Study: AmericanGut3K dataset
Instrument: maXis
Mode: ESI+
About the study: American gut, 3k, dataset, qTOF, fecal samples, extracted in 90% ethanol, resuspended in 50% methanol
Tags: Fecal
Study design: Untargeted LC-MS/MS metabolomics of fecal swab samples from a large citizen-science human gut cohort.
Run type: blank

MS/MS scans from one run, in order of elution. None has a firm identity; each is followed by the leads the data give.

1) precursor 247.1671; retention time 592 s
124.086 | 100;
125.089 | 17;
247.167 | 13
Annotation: Composition C12H19N6+; not identified further. This scan alone may not settle the call. (p = 0.96).
Assigned peaks: m/z 247.167 C12H19N6+ (precursor); m/z 124.086 C6H10N3+

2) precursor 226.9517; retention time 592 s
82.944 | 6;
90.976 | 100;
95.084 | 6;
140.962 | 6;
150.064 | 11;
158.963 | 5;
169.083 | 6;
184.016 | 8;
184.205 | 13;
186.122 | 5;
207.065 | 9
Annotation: Likely salt cluster ion: C3HO4F3Na3+. This scan alone may not settle the call. (p = 0.95)

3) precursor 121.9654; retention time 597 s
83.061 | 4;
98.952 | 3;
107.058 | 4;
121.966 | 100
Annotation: Reads as inorganic or metal-containing ion. This scan alone may not settle the call. (p = 0.60)

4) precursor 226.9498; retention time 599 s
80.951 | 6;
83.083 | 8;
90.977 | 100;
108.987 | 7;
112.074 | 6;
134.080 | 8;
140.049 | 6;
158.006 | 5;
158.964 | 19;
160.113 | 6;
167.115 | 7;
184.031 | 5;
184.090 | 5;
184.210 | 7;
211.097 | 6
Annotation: Likely salt cluster ion: C3H3O6Na4+. This scan alone may not settle the call. (p = 0.90)

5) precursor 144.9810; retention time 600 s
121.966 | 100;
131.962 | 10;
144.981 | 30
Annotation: Reads as inorganic or metal-containing ion. (p = 0.80)

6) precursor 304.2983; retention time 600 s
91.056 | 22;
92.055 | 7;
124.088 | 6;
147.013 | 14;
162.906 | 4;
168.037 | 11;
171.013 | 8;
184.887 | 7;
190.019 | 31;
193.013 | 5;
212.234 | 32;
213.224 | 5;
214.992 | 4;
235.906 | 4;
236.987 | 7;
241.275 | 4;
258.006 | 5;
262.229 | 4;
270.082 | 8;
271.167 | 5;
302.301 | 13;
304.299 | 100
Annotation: Tentative composition C21H38N+.

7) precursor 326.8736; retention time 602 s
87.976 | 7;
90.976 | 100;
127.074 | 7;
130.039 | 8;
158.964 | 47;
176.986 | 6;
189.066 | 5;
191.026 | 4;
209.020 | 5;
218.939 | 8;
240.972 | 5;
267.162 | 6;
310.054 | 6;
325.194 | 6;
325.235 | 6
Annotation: Reads as inorganic or metal-containing ion. This scan alone may not settle the call. (p = 0.63)

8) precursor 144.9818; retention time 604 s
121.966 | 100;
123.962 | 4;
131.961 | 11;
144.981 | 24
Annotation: Reads as inorganic or metal-containing ion. (p = 0.80)

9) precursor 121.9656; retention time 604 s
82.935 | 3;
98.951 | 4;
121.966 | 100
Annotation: Reads as inorganic or metal-containing ion. This scan alone may not settle the call. (p = 0.63)

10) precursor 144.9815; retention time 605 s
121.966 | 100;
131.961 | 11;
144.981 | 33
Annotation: Reads as inorganic or metal-containing ion. (p = 0.80)

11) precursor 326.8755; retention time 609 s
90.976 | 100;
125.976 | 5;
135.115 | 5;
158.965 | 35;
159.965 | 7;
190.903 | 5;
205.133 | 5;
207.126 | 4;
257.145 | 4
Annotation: Likely salt cluster ion: C2H6O6Cl2Na4K+. (p = 0.97)

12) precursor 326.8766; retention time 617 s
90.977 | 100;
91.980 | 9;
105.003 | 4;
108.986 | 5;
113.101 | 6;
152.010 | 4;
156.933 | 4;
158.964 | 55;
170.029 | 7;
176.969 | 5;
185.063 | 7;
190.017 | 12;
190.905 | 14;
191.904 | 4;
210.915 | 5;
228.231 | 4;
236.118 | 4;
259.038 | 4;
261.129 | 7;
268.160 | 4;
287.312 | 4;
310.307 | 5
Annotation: Reads as inorganic or metal-containing ion. (p = 0.80)

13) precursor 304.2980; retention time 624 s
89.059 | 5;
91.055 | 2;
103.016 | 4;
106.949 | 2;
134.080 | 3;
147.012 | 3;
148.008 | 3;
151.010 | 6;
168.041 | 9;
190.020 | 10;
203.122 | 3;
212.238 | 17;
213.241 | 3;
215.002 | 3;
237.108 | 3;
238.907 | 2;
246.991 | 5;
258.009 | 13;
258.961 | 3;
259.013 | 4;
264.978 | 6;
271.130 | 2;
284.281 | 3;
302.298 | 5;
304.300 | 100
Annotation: Composition C21H38N+; not identified further. This scan alone may not settle the call.

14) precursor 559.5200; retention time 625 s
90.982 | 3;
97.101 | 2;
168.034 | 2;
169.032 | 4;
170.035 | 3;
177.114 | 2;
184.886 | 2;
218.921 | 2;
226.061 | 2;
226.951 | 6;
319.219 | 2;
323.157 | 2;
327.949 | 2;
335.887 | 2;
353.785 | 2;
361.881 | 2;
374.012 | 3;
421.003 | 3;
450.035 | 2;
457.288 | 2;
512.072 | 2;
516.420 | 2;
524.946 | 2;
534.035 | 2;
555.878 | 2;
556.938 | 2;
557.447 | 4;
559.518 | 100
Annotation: Tentative composition C34H68N2NaO2+. Another ion of the same compound would help confirm this.

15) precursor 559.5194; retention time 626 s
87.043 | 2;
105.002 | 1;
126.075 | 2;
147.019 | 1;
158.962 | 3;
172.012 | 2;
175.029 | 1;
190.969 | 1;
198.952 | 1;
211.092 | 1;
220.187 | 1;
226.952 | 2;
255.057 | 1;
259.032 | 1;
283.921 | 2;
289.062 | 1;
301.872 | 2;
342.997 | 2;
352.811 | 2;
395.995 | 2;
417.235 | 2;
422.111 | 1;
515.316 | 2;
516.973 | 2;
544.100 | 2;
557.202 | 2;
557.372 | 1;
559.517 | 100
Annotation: Tentative composition C34H68N2NaO2+. Another ion of the same compound would help confirm this.

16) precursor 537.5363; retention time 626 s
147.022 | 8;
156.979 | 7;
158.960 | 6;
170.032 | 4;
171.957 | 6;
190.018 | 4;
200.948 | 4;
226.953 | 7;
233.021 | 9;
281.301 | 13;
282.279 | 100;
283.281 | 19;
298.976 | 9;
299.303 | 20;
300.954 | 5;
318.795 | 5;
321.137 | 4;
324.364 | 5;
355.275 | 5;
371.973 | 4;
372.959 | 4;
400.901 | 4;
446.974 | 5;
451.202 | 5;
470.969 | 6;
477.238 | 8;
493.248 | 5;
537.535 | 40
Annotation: Likely formula C34H68N2O2 ([M+H]+, ion C34H69N2O2+). (p = 0.75).
Chance of each structure for C34H68N2O2 [M+H]+: N-[2-(hexadecanoylamino)ethyl]hexadecanamide, CCCCCCCCCCCCCCCC(=O)NCCNC(=O)CCCCCCCCCCCCCCC (0.33); 2-hexyl-N-[2-(2-hexyldecanoylamino)ethyl]decanamide, CCCCCCCCC(CCCCCC)C(=O)NCCNC(=O)C(CCCCCC)CCCCCCCC (0.05); other (0.62)
Assigned peaks: m/z 537.535 C34H69N2O2+ (precursor); m/z 324.364 C22H46N+; m/z 282.279 C18H36NO+

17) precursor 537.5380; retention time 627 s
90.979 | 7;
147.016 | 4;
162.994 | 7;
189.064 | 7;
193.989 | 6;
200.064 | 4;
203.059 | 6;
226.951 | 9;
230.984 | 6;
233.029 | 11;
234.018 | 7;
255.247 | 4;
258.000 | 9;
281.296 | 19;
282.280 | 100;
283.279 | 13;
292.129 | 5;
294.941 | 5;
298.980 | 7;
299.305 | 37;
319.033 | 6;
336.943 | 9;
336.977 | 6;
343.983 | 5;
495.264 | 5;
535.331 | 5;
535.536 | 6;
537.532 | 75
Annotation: Tentatively N-[2-(hexadecanoylamino)ethyl]hexadecanamide, CCCCCCCCCCCCCCCC(=O)NCCNC(=O)CCCCCCCCCCCCCCC or a related isomer (C34H68N2O2, [M+H]+). This scan alone may not settle the call. (p = 0.56).
Chance of each structure for C34H68N2O2 [M+H]+: N-[2-(hexadecanoylamino)ethyl]hexadecanamide, CCCCCCCCCCCCCCCC(=O)NCCNC(=O)CCCCCCCCCCCCCCC (0.56); other (0.44)
Assigned peaks: m/z 537.532 C34H69N2O2+ (precursor); m/z 299.305 C18H39N2O+; m/z 282.280 C18H36NO+; m/z 281.296 C18H37N2+

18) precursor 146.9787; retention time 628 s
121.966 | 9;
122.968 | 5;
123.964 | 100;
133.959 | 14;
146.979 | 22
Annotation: Reads as inorganic or metal-containing ion. (p = 0.80)

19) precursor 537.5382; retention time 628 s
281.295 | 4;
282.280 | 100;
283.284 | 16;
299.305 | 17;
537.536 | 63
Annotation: Tentatively N-[2-(hexadecanoylamino)ethyl]hexadecanamide, CCCCCCCCCCCCCCCC(=O)NCCNC(=O)CCCCCCCCCCCCCCC or a related isomer (C34H68N2O2, [M+H]+). (p = 0.68).
Chance of each structure for C34H68N2O2 [M+H]+: N-[2-(hexadecanoylamino)ethyl]hexadecanamide, CCCCCCCCCCCCCCCC(=O)NCCNC(=O)CCCCCCCCCCCCCCC (0.68); other (0.32)
Assigned peaks: m/z 537.536 C34H69N2O2+ (precursor); m/z 299.305 C18H39N2O+; m/z 282.280 C18H36NO+; m/z 281.295 C18H37N2+

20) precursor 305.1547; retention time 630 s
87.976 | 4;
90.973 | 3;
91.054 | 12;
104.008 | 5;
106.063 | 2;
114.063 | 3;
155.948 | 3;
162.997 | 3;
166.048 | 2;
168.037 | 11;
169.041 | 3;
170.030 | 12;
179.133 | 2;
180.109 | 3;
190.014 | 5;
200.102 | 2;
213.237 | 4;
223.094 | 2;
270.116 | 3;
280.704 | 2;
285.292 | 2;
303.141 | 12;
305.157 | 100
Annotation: Losses from the precursor: H2O + NH3 to 270.116. Small ions: 91.054 C7H7+. Commonly read as 91.054 (benzyl or tropylium), though other structures fit.

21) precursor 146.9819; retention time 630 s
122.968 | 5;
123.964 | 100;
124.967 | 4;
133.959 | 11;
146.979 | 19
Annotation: Reads as inorganic or metal-containing ion. (p = 0.80)
